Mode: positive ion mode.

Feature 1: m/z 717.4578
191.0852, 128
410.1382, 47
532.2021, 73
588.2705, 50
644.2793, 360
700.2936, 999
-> Tentative composition C42H61N4O6+. A better scan would help confirm this. Some main peaks are unassigned, so the spectrum may be mixed. RT 10.5 min.

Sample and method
Sample origin: Homo sapiens
Instrument: LTQ Velos ETD
Study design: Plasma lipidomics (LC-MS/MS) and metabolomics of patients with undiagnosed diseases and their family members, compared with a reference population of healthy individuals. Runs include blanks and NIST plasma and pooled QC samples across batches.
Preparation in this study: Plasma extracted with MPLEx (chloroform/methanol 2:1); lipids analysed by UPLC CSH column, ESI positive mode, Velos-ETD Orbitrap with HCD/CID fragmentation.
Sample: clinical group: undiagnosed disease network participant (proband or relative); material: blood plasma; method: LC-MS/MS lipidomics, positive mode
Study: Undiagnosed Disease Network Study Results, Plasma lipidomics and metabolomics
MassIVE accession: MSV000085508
